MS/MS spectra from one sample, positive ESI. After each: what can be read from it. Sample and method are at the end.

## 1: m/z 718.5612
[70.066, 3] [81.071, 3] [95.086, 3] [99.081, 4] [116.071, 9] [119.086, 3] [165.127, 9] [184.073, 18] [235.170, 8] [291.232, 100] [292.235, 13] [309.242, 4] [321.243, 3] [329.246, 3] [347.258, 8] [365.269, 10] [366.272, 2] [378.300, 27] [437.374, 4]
Tentative composition C43H76NO7+. RT = 7.9 min.
Annotated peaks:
- 378.300 = C23H40NO3+
- 365.269 = C22H37O4+
- 347.258 = C22H35O3+
- 309.242 = C19H33O3+
- 291.232 = C19H31O2+
- 235.170 = C15H23O2+
- 184.073 = C9H12O4+•
- 165.127 = C11H17O+

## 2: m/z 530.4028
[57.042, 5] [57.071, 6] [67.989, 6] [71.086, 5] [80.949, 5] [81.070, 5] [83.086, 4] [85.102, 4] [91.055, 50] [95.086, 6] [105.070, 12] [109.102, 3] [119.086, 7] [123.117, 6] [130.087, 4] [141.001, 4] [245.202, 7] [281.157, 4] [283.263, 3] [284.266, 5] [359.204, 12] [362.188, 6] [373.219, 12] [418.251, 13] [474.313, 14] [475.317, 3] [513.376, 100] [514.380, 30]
By mass alone: 119.086 C9H11+, 105.070 C8H9+, 95.086 C7H11+, 91.055 C7H7+, 71.086 C5H11+, 57.071 C4H9+. Commonly read as 91.055 (benzyl or tropylium), though other structures fit. Candidate ion formulas, none certain: C27H57NNaO7+ (64% of fragment height). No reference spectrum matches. RT = 7.8 min

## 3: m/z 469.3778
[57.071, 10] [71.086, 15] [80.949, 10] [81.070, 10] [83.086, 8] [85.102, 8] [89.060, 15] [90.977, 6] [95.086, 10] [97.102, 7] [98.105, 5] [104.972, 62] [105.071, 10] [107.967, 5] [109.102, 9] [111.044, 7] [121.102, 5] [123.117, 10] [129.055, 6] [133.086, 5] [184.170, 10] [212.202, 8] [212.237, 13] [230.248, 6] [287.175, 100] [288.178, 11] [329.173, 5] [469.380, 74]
Likely formula C26H55O3P ([M+Na]+, ion C26H55NaO3P+). RT = 7.9 min.
Chance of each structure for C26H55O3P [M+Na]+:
- 0.33 ditridecyl hydrogen phosphite, CCCCCCCCCCCCCOP(O)OCCCCCCCCCCCCC
- 0.11 bis(11-methyldodecyl) hydrogen phosphite, CC(C)CCCCCCCCCCOP(O)OCCCCCCCCCCC(C)C
- 0.56 none of these
Annotated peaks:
- 469.380 = precursor
- 287.175 = C13H29NaO3P+
- 121.102 = C9H13+
- 109.102 = C8H13+
- 105.071 = C8H9+
- 104.972 = H3NaO3P+
- 97.102 = C7H13+
- 95.086 = C7H11+
- 85.102 = C6H13+
- 83.086 = C6H11+
- 81.070 = C6H9+
- 71.086 = C5H11+
- 57.071 = C4H9+

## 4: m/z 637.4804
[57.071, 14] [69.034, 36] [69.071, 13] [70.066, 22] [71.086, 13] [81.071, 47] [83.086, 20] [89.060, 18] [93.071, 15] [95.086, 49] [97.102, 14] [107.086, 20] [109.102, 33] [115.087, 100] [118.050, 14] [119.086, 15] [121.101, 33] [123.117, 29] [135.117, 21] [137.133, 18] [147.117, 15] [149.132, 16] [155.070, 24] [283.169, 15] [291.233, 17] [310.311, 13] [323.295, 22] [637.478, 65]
By mass alone: 149.132 C11H17+, 147.117 C11H15+, 137.133 C10H17+, 135.117 C10H15+, 121.101 C9H13+, 119.086 C9H11+, 118.050 C4H8NO3+, 115.087 C5H11N2O+, 109.102 C8H13+, 107.086 C8H11+, 97.102 C7H13+, 95.086 C7H11+, 93.071 C7H9+, 89.060 C4H9O2+, 83.086 C6H11+, 81.071 C6H9+, 71.086 C5H11+, 70.066 C4H8N+, 69.071 C5H9+, 69.034 C4H5O+. Commonly read as 89.060 (polyethylene glycol unit), 70.066 (proline immonium), though other structures fit. No formula scored well. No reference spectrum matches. RT = 8.0 min

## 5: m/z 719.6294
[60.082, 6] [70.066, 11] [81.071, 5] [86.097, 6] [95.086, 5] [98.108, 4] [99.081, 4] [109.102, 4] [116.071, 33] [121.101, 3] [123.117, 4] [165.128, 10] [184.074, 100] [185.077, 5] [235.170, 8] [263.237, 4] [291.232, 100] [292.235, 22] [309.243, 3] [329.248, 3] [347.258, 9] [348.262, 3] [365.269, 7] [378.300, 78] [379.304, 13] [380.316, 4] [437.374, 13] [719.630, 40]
By mass alone: 116.071 C5H10NO2+, 95.086 C7H11+, 86.097 C5H12N+, 70.066 C4H8N+, 60.082 C3H10N+. No formula scored well. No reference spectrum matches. RT = 7.8 min

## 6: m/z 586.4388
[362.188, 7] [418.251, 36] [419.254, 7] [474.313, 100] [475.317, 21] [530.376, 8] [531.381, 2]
Likely formula C36H60NO3P ([M+H]+, ion C36H61NO3P+). Likely class: Benzene and substituted derivatives. RT = 7.8 min.
Chance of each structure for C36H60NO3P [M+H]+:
- 0.11 CCCCN(CCCC)P(=O)(Oc1ccc(C(C)(C)C)cc1C(C)(C)C)Oc1ccc(C(C)(C)C)cc1C(C)(C)C (in silico)
- 0.03 CC(C)(C)c1cc(C(C)(C)C)c(OP(N)(=O)Oc2c(C(C)(C)C)cc(C(C)(C)C)cc2C(C)(C)C)c(C(C)(C)C)c1 (in silico)
- 0.86 none of these
Annotated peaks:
- 530.376 = C32H53NO3P+ (C4H8 lost)
- 474.313 = C28H45NO3P+
- 418.251 = C24H37NO3P+
- 362.188 = C20H29NO3P+

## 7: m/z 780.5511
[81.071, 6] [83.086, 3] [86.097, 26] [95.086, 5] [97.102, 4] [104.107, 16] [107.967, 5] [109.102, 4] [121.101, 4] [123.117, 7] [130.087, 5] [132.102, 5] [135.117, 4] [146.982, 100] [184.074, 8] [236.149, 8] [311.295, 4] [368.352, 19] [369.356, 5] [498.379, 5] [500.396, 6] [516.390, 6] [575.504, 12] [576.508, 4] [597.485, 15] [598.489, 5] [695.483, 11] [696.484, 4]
Likely formula C42H80NO8P ([M+Na]+, ion C42H80NNaO8P+). Likely class: Glycerophospholipids. RT = 7.9 min.
Annotated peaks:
- 368.352 = C23H46NO2+
- 236.149 = C10H22NO5+
- 146.982 = C2H5NaO4P+
- 132.102 = C6H14NO2+
- 130.087 = C6H12NO2+
- 121.101 = C9H13+
- 104.107 = C5H14NO+
- 95.086 = C7H11+
- 86.097 = C5H12N+
- 81.071 = C6H9+

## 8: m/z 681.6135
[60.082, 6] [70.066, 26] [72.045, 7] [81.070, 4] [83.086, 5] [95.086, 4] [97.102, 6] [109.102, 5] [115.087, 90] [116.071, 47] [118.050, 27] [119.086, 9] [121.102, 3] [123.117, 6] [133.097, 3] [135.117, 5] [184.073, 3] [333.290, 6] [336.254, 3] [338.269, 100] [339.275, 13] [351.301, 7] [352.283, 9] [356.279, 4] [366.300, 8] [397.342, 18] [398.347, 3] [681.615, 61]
Likely formula C41H80N2O5 ([M+H]+, ion C41H81N2O5+). Likely class: Carboxylic acids and derivatives. RT = 7.9 min.
Chance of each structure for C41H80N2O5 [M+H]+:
- 0.13 5-amino-2-(8-icosanoyloxyhexadecanoylamino)pentanoic acid, CCCCCCCCCCCCCCCCCCCC(=O)OC(CCCCCCCC)CCCCCCC(=O)NC(CCCN)C(=O)O
- 0.10 CCCCCCCCCCCCCCCCCC(=O)OC(CCCCCCCCC)CCCCCCCC(=O)NC(CCCN)C(=O)O
- 0.05 CCCCCCCCCCCCCCCCCC(=O)OC(CCCCCCCCCCCCCCC)CC(=O)NC(CCCN)C(=O)O
- 0.05 CCCCCCCCCCCCCCCCCCCCC(=O)OC(CCCCCCC)CCCCCCC(=O)NC(CCCN)C(=O)O
- 0.67 none of these
Annotated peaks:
- 681.615 = precursor
- 397.342 = C23H45N2O3+
- 366.300 = C22H40NO3+
- 351.301 = C21H39N2O2+
- 338.269 = C20H36NO3+
- 333.290 = C21H37N2O+
- 135.117 = C10H15+
- 119.086 = C9H11+
- 118.050 = C4H8NO3+
- 116.071 = C5H10NO2+
- 115.087 = C5H11N2O+
- 109.102 = C8H13+
- 97.102 = C7H13+
- 83.086 = C6H11+
- 72.045 = C3H6NO+
- 70.066 = C4H8N+
- 60.082 = C3H10N+

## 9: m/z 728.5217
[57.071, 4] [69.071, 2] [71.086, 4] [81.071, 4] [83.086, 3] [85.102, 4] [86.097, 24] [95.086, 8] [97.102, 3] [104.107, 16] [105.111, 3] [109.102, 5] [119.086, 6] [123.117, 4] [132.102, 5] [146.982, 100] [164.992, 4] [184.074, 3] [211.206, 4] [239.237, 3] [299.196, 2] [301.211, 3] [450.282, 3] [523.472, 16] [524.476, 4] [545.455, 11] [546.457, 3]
Likely formula C38H76NO8P ([M+Na]+, ion C38H76NNaO8P+). Likely class: Glycerophospholipids. RT = 7.9 min.
Annotated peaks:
- 545.455 = C33H62NaO4+
- 146.982 = C2H5NaO4P+
- 132.102 = C6H14NO2+
- 119.086 = C9H11+
- 109.102 = C8H13+
- 104.107 = C5H14NO+
- 95.086 = C7H11+
- 86.097 = C5H12N+
- 71.086 = C5H11+
- 57.071 = C4H9+

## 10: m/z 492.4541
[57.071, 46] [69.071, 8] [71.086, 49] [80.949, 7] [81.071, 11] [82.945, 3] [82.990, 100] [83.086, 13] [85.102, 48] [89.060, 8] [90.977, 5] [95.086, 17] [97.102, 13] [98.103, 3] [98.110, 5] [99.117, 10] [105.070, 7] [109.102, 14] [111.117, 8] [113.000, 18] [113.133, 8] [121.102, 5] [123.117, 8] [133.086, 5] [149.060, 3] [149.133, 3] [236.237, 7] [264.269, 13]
By mass alone: 113.133 C8H17+, 111.117 C8H15+, 109.102 C8H13+, 105.070 C8H9+, 99.117 C7H15+, 97.102 C7H13+, 95.086 C7H11+, 89.060 C4H9O2+, 85.102 C6H13+, 83.086 C6H11+, 81.071 C6H9+, 71.086 C5H11+, 69.071 C5H9+, 57.071 C4H9+. No formula scored well. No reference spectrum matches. RT = 8.0 min

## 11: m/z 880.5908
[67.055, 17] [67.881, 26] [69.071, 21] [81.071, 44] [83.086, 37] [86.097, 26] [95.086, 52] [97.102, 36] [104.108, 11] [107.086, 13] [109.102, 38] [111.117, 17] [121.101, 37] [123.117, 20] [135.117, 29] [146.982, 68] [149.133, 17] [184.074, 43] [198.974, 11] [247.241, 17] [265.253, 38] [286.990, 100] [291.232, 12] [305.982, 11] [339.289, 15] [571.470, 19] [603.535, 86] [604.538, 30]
Tentative composition C45H87NO13P+. RT = 8.0 min.
Annotated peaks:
- 603.535 = C39H71O4+
- 291.232 = C19H31O2+
- 265.253 = C18H33O+
- 184.074 = C5H15NO4P+
- 149.133 = C11H17+
- 135.117 = C10H15+
- 121.101 = C9H13+
- 111.117 = C8H15+
- 109.102 = C8H13+
- 107.086 = C8H11+
- 97.102 = C7H13+
- 95.086 = C7H11+
- 83.086 = C6H11+
- 81.071 = C6H9+
- 69.071 = C5H9+
- 67.055 = C5H7+

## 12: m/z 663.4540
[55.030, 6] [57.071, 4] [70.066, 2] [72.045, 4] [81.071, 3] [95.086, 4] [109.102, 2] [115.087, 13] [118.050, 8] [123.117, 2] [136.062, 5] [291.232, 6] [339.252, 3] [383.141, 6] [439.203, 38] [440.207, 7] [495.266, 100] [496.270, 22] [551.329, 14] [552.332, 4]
[M+H]+ of C42H63O4P, probably Tris(2,4-di-tert-butylphenyl)phosphate, CC(C)(C)c1ccc(OP(=O)(Oc2ccc(C(C)(C)C)cc2C(C)(C)C)Oc2ccc(C(C)(C)C)cc2C(C)(C)C)c(C(C)(C)C)c1. Likely class: Organic phosphoric acids and derivatives. RT = 8.0 min.
Chance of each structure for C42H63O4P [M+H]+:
- 0.79 Tris(2,4-di-tert-butylphenyl)phosphate, CC(C)(C)c1ccc(OP(=O)(Oc2ccc(C(C)(C)C)cc2C(C)(C)C)Oc2ccc(C(C)(C)C)cc2C(C)(C)C)c(C(C)(C)C)c1
- 0.21 none of these
Annotated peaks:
- 551.329 = C34H48O4P+
- 495.266 = C30H40O4P+
- 439.203 = C26H32O4P+
- 383.141 = C22H24O4P+

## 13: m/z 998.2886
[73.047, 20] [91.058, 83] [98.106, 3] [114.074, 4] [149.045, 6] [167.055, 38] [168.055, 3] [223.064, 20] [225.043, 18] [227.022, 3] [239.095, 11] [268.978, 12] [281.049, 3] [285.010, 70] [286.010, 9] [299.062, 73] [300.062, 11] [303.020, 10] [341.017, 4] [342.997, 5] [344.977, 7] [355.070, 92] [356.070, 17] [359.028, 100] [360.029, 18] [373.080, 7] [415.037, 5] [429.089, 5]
Likely siloxane background ion. RT = 7.8 min

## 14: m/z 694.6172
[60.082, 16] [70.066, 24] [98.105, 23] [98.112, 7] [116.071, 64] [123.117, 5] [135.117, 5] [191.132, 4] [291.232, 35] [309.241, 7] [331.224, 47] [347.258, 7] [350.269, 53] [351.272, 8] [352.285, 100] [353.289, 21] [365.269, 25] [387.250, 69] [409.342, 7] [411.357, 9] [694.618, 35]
By mass alone: 116.071 C5H10NO2+, 70.066 C4H8N+, 60.082 C3H10N+. Commonly read as 70.066 (proline immonium), though other structures fit. No formula scored well. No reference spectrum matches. RT = 7.9 min

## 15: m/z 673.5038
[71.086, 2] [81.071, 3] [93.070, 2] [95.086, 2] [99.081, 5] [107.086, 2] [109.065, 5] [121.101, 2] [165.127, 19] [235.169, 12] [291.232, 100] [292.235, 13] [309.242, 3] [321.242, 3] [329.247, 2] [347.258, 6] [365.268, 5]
Tentatively CCCCCc1cc(C)c(CCCCCCCCC(=O)OCC(CO)OC(=O)CCCCCCCCc2oc(CCCCC)cc2C)o1 or a related isomer (C41H68O7, [M+H]+). Likely class: Fatty Acyls. RT = 7.8 min.
Chance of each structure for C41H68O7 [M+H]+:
- 0.41 CCCCCc1cc(C)c(CCCCCCCCC(=O)OCC(CO)OC(=O)CCCCCCCCc2oc(CCCCC)cc2C)o1
- 0.04 CCCCCc1cc(C)c(CCCCCCCCC(=O)OCC(CO)OC(=O)CCCCCCCCCCc2oc(CCC)cc2C)o1
- 0.55 none of these
Annotated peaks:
- 365.268 = C22H37O4+
- 347.258 = C22H35O3+
- 291.232 = C19H31O2+
- 235.169 = C15H23O2+
- 165.127 = C11H17O+
- 109.065 = C7H9O+
- 99.081 = C6H11O+

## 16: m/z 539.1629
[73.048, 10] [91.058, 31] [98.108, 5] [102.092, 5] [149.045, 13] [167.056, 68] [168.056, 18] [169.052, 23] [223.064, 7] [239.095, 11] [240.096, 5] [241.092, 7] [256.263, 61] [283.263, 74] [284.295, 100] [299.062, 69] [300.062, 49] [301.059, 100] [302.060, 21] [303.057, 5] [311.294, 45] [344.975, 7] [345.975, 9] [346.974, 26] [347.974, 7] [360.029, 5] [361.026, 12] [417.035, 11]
By mass alone: 168.056 C10H6N3+, 149.045 C5H9O5+. No formula scored well. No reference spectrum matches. RT = 7.9 min

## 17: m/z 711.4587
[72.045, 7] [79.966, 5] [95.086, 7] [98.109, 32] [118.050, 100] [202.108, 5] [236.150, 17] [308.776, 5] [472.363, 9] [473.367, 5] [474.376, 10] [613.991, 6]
Ion formula C41H68KO7+; adduct and structure open. Another ion of the same compound would help confirm this. Much of the strong signal is not assigned to this ion. RT = 7.9 min

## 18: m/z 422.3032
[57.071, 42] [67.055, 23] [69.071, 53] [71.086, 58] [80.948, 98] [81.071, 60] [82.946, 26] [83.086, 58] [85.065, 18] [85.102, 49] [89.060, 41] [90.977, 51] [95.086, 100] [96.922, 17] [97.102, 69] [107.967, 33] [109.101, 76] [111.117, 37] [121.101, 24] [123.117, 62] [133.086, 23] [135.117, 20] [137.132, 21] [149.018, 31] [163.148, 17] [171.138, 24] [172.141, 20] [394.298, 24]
By mass alone: 163.148 C12H19+, 137.132 C10H17+, 135.117 C10H15+, 121.101 C9H13+, 111.117 C8H15+, 109.101 C8H13+, 97.102 C7H13+, 95.086 C7H11+, 89.060 C4H9O2+, 85.102 C6H13+, 85.065 C5H9O+, 83.086 C6H11+, 81.071 C6H9+, 71.086 C5H11+, 69.071 C5H9+, 67.055 C5H7+, 57.071 C4H9+. Commonly read as 89.060 (polyethylene glycol unit), though other structures fit. No formula scored well. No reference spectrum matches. RT = 7.8 min

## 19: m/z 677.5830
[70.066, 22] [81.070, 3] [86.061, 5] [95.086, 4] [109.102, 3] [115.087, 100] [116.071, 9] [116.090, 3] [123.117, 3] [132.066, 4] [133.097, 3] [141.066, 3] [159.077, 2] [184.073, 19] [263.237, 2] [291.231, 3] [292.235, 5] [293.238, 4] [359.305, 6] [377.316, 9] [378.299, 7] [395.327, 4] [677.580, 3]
Tentatively CCCC=CCC=CCCCCCCCC(=O)OC(CCCCCCCCCCC)CCCCCCCC(=O)NC(CCCN)C(=O)O or a related isomer (C41H76N2O5, [M+H]+). RT = 7.9 min.
Annotated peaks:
- 677.580 = precursor
- 395.327 = C23H43N2O3+
- 377.316 = C23H41N2O2+
- 359.305 = C23H39N2O+
- 184.073 = C9H12O4+•
- 116.071 = C5H10NO2+
- 115.087 = C5H11N2O+
- 95.086 = C7H11+
- 86.061 = C4H8NO+
- 70.066 = C4H8N+

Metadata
Sample origin: Mus musculus
Mass spectrometer: Q Exactive Plus
Treatment: imidacloprid
Material: cells
Strain: Neuro-2a
Study: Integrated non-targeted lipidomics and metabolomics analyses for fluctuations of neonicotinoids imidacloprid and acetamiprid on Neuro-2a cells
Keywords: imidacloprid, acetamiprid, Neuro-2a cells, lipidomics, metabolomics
